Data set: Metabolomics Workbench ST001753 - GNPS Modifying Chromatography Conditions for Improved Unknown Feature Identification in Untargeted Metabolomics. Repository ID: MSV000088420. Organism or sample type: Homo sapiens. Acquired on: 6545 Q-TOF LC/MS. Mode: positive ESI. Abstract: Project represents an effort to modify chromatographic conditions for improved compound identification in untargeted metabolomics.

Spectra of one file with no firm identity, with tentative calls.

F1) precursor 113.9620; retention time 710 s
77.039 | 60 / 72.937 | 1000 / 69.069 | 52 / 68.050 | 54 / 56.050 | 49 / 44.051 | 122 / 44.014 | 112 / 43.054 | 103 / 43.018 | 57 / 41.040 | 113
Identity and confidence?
No formula scored well. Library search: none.

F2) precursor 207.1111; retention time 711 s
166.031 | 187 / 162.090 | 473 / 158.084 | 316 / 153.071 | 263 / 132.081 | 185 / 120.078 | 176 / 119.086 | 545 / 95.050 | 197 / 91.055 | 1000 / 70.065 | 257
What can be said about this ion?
Precursor loses CH3NO to 162.090. Tentatively Phenylethylmalonamide, CCC(C(N)=O)(C(N)=O)c1ccccc1 (C11H14N2O2, [M+H]+).

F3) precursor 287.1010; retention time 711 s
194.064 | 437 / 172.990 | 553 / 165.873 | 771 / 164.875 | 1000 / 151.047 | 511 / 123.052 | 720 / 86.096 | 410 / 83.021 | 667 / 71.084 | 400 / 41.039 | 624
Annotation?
Small ions: 86.096 C5H12N+, 41.039 C3H5+. Possible markers: 86.096 (leucine or isoleucine immonium). No formula scored well. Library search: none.

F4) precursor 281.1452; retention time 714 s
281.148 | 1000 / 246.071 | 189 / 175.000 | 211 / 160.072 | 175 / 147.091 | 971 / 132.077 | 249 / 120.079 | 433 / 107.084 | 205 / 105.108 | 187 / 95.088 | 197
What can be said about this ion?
No formula scored well. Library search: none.

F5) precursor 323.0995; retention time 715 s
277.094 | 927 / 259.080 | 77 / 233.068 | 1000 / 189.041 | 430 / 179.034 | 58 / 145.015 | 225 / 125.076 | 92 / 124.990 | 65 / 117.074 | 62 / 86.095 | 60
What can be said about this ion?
Reads as metal adduct ion.

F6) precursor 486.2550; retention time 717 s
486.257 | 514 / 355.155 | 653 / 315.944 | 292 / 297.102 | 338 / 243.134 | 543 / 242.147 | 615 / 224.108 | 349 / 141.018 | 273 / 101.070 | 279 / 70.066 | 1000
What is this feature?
Small ions: 101.070 C4H9N2O+, 70.066 C4H8N+. Possible markers: 70.066 (proline immonium). No formula scored well. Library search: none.

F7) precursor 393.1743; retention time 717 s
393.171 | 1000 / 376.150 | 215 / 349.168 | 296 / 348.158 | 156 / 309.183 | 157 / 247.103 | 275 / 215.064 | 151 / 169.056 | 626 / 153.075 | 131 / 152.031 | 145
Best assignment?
No formula scored well. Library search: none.

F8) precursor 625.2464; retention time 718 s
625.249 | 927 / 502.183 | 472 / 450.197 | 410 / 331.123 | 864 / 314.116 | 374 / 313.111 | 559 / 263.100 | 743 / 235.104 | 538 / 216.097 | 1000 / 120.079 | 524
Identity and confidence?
No formula scored well. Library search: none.

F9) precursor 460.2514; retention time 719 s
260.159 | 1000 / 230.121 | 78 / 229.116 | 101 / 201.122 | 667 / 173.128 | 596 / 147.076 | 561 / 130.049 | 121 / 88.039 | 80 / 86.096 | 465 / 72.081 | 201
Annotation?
Small ions: 147.076 C5H11N2O3+, 88.039 C3H6NO2+, 86.096 C5H12N+, 72.081 C4H10N+. Possible markers: 86.096 (leucine or isoleucine immonium). No formula scored well. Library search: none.

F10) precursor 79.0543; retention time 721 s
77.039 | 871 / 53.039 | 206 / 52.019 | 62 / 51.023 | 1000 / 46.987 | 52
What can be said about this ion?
Precursor loses C2H4 to 51.023. Ion formula probably C6H7+.

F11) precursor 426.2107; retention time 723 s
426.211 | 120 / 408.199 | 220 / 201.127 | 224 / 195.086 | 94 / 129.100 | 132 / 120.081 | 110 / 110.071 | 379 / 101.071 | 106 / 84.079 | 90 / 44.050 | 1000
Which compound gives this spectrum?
Precursor loses H2O to 408.199. Small ions: 120.081 C8H10N+, 101.071 C4H9N2O+, 44.050 C2H6N+. No formula scored well. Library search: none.

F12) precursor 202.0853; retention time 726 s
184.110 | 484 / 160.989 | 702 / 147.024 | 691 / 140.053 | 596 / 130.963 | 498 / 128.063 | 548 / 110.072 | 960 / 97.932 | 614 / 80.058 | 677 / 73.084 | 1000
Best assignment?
No formula scored well. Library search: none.

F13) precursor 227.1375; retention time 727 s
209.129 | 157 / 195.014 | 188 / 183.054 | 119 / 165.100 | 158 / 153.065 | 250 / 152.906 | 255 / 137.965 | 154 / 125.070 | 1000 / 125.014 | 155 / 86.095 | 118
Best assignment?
Candidate ion formulas, none certain: C11H19N2O3+, score 0.75. If right, neutral C11H18N2O3, [M+H]+. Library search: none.

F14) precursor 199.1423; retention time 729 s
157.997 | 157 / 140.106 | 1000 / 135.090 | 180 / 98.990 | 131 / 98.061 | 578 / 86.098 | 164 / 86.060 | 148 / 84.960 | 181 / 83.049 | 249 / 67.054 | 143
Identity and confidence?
Small ions: 86.060 C4H8NO+. Candidate ion formulas, none certain: C10H19N2O2+, score 0.13. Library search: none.

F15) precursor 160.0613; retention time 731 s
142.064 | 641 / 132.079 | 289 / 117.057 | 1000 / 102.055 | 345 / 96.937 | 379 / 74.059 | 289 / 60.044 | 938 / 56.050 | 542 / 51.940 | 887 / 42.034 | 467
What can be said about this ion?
Precursor loses HNCO to 117.057. Small ions: 102.055 C4H8NO2+, 74.059 C3H8NO+, 60.044 C2H6NO+, 56.050 C3H6N+, 42.034 C2H4N+. No formula scored well. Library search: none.

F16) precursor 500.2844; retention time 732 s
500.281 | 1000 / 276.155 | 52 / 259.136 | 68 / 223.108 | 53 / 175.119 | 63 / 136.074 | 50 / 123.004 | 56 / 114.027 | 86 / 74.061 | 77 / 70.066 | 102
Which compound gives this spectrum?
Small ions: 70.066 C4H8N+. Possible markers: 70.066 (proline immonium). No formula scored well. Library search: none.

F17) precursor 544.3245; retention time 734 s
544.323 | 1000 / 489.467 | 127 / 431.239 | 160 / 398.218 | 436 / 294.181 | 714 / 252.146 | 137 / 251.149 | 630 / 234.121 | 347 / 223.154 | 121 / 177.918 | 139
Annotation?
No formula scored well. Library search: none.

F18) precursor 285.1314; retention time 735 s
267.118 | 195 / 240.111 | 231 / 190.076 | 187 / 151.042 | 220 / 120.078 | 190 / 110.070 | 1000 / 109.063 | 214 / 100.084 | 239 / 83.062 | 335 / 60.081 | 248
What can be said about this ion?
Precursor loses CH3NO to 240.111. Small ions: 60.081 C3H10N+. No formula scored well. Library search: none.

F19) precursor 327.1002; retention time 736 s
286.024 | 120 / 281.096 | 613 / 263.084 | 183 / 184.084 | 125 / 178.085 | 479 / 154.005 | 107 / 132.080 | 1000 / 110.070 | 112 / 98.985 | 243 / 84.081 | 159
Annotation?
Precursor loses CH2O2 to 281.096, CH2O2 + H2O to 263.084. Ion formula probably C14H19N2O5S+.

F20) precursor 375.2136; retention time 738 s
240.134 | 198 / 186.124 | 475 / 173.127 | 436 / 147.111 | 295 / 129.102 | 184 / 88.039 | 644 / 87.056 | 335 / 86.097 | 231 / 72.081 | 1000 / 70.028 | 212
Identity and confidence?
Small ions: 88.039 C3H6NO2+, 86.097 C5H12N+, 72.081 C4H10N+, 70.028 C3H4NO+. Possible markers: 86.097 (leucine or isoleucine immonium). No formula scored well. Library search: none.

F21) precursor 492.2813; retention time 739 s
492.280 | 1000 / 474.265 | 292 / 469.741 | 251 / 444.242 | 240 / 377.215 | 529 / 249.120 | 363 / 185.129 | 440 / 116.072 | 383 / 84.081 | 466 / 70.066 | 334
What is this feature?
Ion formula probably C24H38N5O6+.

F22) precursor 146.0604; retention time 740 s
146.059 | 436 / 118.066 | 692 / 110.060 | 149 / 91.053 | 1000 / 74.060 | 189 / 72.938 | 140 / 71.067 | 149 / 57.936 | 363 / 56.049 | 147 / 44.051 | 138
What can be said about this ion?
Precursor loses CO to 118.066. Ion formula C9H8NO+; adduct and structure open.

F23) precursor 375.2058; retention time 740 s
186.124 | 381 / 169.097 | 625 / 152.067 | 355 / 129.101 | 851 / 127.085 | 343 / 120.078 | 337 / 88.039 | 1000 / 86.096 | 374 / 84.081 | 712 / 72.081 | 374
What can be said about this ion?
Small ions: 88.039 C3H6NO2+, 86.096 C5H12N+, 84.081 C5H10N+, 72.081 C4H10N+. Possible markers: 86.096 (leucine or isoleucine immonium), 84.081 (lysine or pipecolate immonium). No formula scored well. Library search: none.

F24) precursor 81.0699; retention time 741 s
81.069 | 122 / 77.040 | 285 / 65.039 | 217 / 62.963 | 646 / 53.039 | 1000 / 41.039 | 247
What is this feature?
Precursor loses C2H4 to 53.039. Ion formula probably C6H9+.

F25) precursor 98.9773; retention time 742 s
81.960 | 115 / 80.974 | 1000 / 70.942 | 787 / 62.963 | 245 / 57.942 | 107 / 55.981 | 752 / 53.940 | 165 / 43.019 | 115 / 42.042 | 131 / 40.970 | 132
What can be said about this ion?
Reads as inorganic or metal-containing ion.

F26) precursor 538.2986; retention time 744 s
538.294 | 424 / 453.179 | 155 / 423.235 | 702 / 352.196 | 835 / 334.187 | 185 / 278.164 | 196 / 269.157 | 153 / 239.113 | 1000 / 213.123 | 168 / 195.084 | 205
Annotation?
No formula scored well. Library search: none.

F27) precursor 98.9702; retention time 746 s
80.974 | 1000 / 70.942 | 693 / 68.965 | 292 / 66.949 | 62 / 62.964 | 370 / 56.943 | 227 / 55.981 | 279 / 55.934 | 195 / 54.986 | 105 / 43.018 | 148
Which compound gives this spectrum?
Reads as inorganic or metal-containing ion.

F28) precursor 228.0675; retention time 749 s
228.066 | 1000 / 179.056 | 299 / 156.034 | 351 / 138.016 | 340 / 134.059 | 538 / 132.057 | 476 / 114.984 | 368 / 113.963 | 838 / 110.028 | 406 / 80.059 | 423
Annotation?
Candidate ion formulas, none certain: C10H14NO3S+, score 0.23. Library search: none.

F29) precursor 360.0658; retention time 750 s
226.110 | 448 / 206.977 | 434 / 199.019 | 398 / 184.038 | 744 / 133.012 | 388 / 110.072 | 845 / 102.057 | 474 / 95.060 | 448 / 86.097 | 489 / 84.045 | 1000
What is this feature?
Small ions: 95.060 C5H7N2+, 86.097 C5H12N+, 84.045 C4H6NO+. Possible markers: 84.045 (glutamate or glutamine fragment). No formula scored well. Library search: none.

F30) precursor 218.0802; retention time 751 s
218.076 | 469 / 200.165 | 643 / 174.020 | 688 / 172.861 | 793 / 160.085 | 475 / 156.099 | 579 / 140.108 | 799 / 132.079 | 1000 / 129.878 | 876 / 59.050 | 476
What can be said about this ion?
Precursor loses C3H2O3 to 132.079. Ion formula probably C12H12NO3+. Some main peaks are unassigned, so the spectrum may be mixed.
